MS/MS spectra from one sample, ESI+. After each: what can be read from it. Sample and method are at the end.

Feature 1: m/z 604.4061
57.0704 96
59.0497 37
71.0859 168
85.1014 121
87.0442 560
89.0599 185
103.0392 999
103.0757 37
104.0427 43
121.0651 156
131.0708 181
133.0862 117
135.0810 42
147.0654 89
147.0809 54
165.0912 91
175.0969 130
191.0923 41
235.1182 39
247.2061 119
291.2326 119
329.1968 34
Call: Tentatively CCCCCCCCCc1ccc(OCCOCCOCCOCCOCCOCCOCCOCC(=O)O)cc1 or a related isomer (C31H54O10, [M+NH4]+). (p = 0.52). Eluted at 350 s.
Peak assignments: m/z 291.2326 C19H31O2+ | m/z 247.2061 C17H27O+ | m/z 191.0923 C8H15O5+ | m/z 175.0969 C8H15O4+ | m/z 165.0912 C10H13O2+ | m/z 147.0809 C10H11O+ | m/z 147.0654 C6H11O4+ | m/z 135.0810 C9H11O+ | m/z 133.0862 C6H13O3+ | m/z 131.0708 C6H11O3+ | m/z 121.0651 C8H9O+ | m/z 103.0392 C4H7O3+ | m/z 89.0599 C4H9O2+ | m/z 87.0442 C4H7O2+ | m/z 85.1014 C6H13+ | m/z 71.0859 C5H11+ | m/z 57.0704 C4H9+
Possible structures for C31H54O10 [M+NH4]+ (probability): 0.39 CCCCCCCCCc1ccc(OCCOCCOCCOCCOCCOCCOCCOCC(=O)O)cc1 | 0.05 CCC(C)CCC(CC)c1ccc(OCCOCCOCCOCCOCCOCCOCCOCC(=O)O)cc1 | 0.03 CCCCCCC(C)(C)c1ccc(OCCOCCOCCOCCOCCOCCOCCOCC(=O)O)cc1 (in silico) | 0.53 other

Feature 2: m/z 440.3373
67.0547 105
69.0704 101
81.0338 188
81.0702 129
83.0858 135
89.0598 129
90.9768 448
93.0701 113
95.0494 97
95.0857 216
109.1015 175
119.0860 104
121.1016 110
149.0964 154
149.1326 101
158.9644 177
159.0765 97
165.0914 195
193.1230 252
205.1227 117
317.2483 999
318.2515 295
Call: By mass alone: 159.0765 C6H11N2O3+, 149.1326 C11H17+, 149.0964 C10H13O+, 121.1016 C9H13+, 119.0860 C9H11+, 109.1015 C8H13+, 95.0857 C7H11+, 95.0494 C6H7O+, 93.0701 C7H9+, 89.0598 C4H9O2+, 83.0858 C6H11+, 81.0702 C6H9+, 81.0338 C5H5O+, 69.0704 C5H9+, 67.0547 C5H7+. No confident formula. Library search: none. Eluted at 342 s.

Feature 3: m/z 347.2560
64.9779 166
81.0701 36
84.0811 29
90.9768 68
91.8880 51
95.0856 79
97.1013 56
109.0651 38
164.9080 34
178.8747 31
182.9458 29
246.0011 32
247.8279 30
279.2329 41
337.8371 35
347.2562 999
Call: By mass alone: 109.0651 C7H9O+, 97.1013 C7H13+, 95.0856 C7H11+, 84.0811 C5H10N+, 81.0701 C6H9+. No confident formula. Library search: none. Eluted at 341 s.

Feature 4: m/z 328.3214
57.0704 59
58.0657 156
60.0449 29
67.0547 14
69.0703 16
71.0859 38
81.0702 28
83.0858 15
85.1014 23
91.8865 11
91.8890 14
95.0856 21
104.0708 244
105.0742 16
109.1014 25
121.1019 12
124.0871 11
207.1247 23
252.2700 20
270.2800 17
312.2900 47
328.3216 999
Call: C20H42NO2+; most likely C20H41NO2 as [M+H]+. No structure assigned. (p = 0.70). Eluted at 339 s.
Peak assignments: m/z 328.3216 C20H42NO2+ (precursor) | m/z 312.2900 C19H38NO2+ | m/z 270.2800 C17H36NO+ | m/z 252.2700 C17H34N+ | m/z 121.1019 C9H13+ | m/z 109.1014 C8H13+ | m/z 104.0708 C4H10NO2+ | m/z 95.0856 C7H11+ | m/z 85.1014 C6H13+ | m/z 83.0858 C6H11+ | m/z 81.0702 C6H9+ | m/z 71.0859 C5H11+ | m/z 69.0703 C5H9+ | m/z 67.0547 C5H7+ | m/z 60.0449 C2H6NO+ | m/z 58.0657 C3H8N+ | m/z 57.0704 C4H9+
Possible structures for C20H41NO2 [M+H]+ (probability): 0.11 carboxymethyl-hexadecyl-dimethylazanium, CCCCCCCCCCCCCCCC[N+](C)(C)CC(=O)[O-] | 0.89 other

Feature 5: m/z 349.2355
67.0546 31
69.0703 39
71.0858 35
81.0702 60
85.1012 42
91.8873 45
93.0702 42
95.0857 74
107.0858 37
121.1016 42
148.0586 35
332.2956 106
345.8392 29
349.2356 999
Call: Ion formula C19H34NaO4+; adduct and structure open. This ion alone may not settle the call. (p = 0.98). Eluted at 341 s.
Peak assignments: m/z 349.2356 C19H34NaO4+ (precursor) | m/z 121.1016 C9H13+ | m/z 107.0858 C8H11+ | m/z 95.0857 C7H11+ | m/z 93.0702 C7H9+ | m/z 85.1012 C6H13+ | m/z 81.0702 C6H9+ | m/z 71.0858 C5H11+ | m/z 69.0703 C5H9+ | m/z 67.0546 C5H7+

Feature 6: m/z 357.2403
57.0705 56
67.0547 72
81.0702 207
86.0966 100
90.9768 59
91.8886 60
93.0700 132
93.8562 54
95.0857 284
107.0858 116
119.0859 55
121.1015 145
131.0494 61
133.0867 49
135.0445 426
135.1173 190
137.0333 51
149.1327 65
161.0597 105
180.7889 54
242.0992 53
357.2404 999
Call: By mass alone: 149.1327 C11H17+, 135.1173 C10H15+, 133.0867 C6H13O3+, 121.1015 C9H13+, 119.0859 C9H11+, 107.0858 C8H11+, 95.0857 C7H11+, 93.0700 C7H9+, 86.0966 C5H12N+, 81.0702 C6H9+, 67.0547 C5H7+, 57.0705 C4H9+. No confident formula. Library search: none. Eluted at 350 s.

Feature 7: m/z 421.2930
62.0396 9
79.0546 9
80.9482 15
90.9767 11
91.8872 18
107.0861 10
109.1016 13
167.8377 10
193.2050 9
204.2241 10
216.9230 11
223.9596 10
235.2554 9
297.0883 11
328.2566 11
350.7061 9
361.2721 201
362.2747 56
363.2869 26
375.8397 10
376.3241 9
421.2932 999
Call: Losses from the precursor: C2H4O2 to 361.2721. By mass alone: 109.1016 C8H13+. No confident formula. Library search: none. Eluted at 343 s.

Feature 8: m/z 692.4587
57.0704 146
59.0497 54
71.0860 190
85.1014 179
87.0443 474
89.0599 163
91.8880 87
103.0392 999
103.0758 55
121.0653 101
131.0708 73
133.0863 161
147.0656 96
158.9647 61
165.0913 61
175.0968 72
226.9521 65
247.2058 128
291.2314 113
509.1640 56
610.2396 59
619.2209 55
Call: Tentatively CCCCCCCCCc1ccc(OCCOCCOCCOCCOCCOCCOCCOCCOCCOCC(=O)O)cc1 or a related isomer (C35H62O12, [M+NH4]+). (p = 0.53). Eluted at 348 s.
Peak assignments: m/z 247.2058 C17H27O+ | m/z 175.0968 C8H15O4+ | m/z 165.0913 C10H13O2+ | m/z 147.0656 C6H11O4+ | m/z 133.0863 C6H13O3+ | m/z 131.0708 C6H11O3+ | m/z 121.0653 C8H9O+ | m/z 103.0758 C5H11O2+ | m/z 103.0392 C4H7O3+ | m/z 89.0599 C4H9O2+ | m/z 87.0443 C4H7O2+ | m/z 85.1014 C6H13+ | m/z 71.0860 C5H11+ | m/z 59.0497 C3H7O+ | m/z 57.0704 C4H9+
Possible structures for C35H62O12 [M+NH4]+ (probability): 0.42 CCCCCCCCCc1ccc(OCCOCCOCCOCCOCCOCCOCCOCCOCCOCC(=O)O)cc1 | 0.06 CCC(C)CCC(CC)c1ccc(OCCOCCOCCOCCOCCOCCOCCOCCOCCOCC(=O)O)cc1 | 0.52 other

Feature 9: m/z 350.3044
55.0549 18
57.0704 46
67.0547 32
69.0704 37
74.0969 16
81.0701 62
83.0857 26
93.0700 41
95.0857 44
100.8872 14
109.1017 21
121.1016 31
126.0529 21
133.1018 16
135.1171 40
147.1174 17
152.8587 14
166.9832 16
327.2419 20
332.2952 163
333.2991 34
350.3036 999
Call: Losses from the precursor: H2O to 332.2952. By mass alone: 147.1174 C11H15+, 135.1171 C10H15+, 133.1018 C10H13+, 121.1016 C9H13+, 109.1017 C8H13+, 95.0857 C7H11+, 93.0700 C7H9+, 83.0857 C6H11+, 81.0701 C6H9+, 74.0969 C4H12N+, 69.0704 C5H9+, 67.0547 C5H7+, 57.0704 C4H9+, 55.0549 C4H7+. No confident formula. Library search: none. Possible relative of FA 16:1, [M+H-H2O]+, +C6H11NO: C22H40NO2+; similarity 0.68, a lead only. Eluted at 338 s.

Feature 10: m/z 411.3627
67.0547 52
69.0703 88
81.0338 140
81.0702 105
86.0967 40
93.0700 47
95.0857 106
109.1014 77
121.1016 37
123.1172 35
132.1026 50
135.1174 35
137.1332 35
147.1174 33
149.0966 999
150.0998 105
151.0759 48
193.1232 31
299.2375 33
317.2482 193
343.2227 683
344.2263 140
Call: By mass alone: 149.0966 C10H13O+, 132.1026 C6H14NO2+, 109.1014 C8H13+, 95.0857 C7H11+, 81.0702 C6H9+, 81.0338 C5H5O+, 69.0703 C5H9+, 67.0547 C5H7+. No confident formula. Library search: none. Eluted at 340 s.

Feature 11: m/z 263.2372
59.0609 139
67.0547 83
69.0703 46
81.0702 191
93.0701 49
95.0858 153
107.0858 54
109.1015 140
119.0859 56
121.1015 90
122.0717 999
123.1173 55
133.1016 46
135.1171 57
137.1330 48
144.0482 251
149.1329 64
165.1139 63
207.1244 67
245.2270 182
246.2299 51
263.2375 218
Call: Ion formula C18H31O+; adduct and structure open. Eluted at 336 s.

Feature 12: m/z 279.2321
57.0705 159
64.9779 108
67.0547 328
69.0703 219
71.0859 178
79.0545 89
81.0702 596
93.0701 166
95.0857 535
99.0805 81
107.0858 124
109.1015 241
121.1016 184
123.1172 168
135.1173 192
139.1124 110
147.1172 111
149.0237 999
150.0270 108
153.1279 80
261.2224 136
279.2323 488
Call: Ion formula C18H31O2+; adduct and structure open. Class: Fatty Acyls. (p = 1.00). Eluted at 351 s.
Peak assignments: m/z 279.2323 C18H31O2+ (precursor) | m/z 261.2224 C18H29O+ | m/z 153.1279 C10H17O+ | m/z 147.1172 C11H15+ | m/z 139.1124 C9H15O+ | m/z 135.1173 C10H15+ | m/z 123.1172 C9H15+ | m/z 121.1016 C9H13+ | m/z 109.1015 C8H13+ | m/z 107.0858 C8H11+ | m/z 99.0805 C6H11O+ | m/z 95.0857 C7H11+ | m/z 93.0701 C7H9+ | m/z 81.0702 C6H9+ | m/z 79.0545 C6H7+ | m/z 71.0859 C5H11+ | m/z 69.0703 C5H9+ | m/z 67.0547 C5H7+ | m/z 57.0705 C4H9+

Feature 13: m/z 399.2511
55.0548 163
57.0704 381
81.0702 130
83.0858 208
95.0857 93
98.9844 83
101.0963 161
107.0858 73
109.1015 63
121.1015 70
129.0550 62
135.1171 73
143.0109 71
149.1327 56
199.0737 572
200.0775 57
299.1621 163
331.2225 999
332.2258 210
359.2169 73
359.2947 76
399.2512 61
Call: Ion formula probably C18H40O7P+. (p = 0.88). Eluted at 336 s.
Peak assignments: m/z 399.2512 C18H40O7P+ (precursor) | m/z 299.1621 C12H28O6P+ | m/z 199.0737 C6H16O5P+ | m/z 149.1327 C11H17+ | m/z 143.0109 C2H8O5P+ | m/z 135.1171 C10H15+ | m/z 129.0550 C6H9O3+ | m/z 121.1015 C9H13+ | m/z 109.1015 C8H13+ | m/z 107.0858 C8H11+ | m/z 101.0963 C6H13O+ | m/z 98.9844 H4O4P+ | m/z 95.0857 C7H11+ | m/z 83.0858 C6H11+ | m/z 81.0702 C6H9+ | m/z 57.0704 C4H9+ | m/z 55.0548 C4H7+

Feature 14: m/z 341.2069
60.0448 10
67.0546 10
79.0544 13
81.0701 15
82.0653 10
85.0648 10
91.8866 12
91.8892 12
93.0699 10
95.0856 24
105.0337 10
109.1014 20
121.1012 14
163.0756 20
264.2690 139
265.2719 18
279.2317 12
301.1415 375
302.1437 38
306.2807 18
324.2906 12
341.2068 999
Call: By mass alone: 109.1014 C8H13+, 95.0856 C7H11+. No confident formula. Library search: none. Eluted at 347 s.

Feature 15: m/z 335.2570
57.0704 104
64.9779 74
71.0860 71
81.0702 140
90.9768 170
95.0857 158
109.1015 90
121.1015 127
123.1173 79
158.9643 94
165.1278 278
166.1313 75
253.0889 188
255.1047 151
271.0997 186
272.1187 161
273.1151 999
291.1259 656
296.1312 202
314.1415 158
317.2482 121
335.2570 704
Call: By mass alone: 165.1278 C11H17O+, 123.1173 C9H15+, 121.1015 C9H13+, 109.1015 C8H13+, 95.0857 C7H11+, 81.0702 C6H9+, 71.0860 C5H11+, 57.0704 C4H9+. No confident formula. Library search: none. Eluted at 346 s.

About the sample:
Mass spectrometer: maXis II
Run type: standard
Title: Foodomics - Workshop Dataset
MassIVE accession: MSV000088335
